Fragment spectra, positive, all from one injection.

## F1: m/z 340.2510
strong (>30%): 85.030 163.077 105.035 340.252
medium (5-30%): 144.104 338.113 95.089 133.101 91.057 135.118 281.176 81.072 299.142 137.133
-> Precursor loses C3H9N to 281.176. Ion formula C19H34NO4+; adduct and structure open. RT 5.1 min.

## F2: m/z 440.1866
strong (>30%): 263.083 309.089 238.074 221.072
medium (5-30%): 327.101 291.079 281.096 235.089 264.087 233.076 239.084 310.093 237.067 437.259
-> Fragments: 281.096 C21H13O+, 263.083 C16H11N2O2+, 233.076 C8H13N2O6+, 221.072 C14H9N2O+. Ion C23H26N3O6+, likely [M+H]+ of C23H25N3O6; structure open. RT 5.0 min.

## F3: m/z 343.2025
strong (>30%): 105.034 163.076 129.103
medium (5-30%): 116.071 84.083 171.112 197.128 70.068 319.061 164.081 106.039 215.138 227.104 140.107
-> Fragment formulas: 163.076 C10H11O2+, 105.034 C7H5O+. Best ion formula, uncertain: C20H27N2O3+. RT 2.1 min.

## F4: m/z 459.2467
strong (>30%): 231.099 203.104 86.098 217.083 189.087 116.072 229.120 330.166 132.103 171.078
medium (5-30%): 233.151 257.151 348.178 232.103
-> Ion C20H35N4O8+, likely [M+H]+ of C20H34N4O8; structure open. A better scan would help confirm this. RT 2.6 min.
Possible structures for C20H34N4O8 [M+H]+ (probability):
- 0.05 CCC(C)C(NC(=O)C(CCC(=O)O)NC(=O)C(N)C(C)O)C(=O)N1CCCC1C(=O)O (in silico)
- 0.05 CC(C)CC(NC(=O)C(CCC(=O)O)NC(=O)C(N)C(C)O)C(=O)N1CCCC1C(=O)O (in silico)
- 0.90 other

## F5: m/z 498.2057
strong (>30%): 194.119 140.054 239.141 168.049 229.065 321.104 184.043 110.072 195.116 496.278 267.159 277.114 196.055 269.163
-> Tentative formulas, best first: C26H32N3O5S+ 0.19. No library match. RT 3.2 min.

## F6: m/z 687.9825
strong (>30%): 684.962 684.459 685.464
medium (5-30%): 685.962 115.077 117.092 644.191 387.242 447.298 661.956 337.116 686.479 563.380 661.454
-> Small ions: 117.092 C6H13O2+, 115.077 C6H11O2+. No confident formula. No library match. RT 9.2 min.

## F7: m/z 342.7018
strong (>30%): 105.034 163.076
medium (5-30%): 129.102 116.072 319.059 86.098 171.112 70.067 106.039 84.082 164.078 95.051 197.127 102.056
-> Small ions: 116.072 C5H10NO2+, 102.056 C4H8NO2+, 84.082 C5H10N+, 70.067 C4H8N+. No confident formula. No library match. RT 2.0 min.

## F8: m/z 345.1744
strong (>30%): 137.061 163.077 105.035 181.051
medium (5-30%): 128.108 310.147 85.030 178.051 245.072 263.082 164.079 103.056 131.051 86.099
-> Small ions: 128.108 C7H14NO+. No confident formula. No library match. RT 3.4 min.

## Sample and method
Organism: Homo sapiens
Acquired on: maXis
Preparation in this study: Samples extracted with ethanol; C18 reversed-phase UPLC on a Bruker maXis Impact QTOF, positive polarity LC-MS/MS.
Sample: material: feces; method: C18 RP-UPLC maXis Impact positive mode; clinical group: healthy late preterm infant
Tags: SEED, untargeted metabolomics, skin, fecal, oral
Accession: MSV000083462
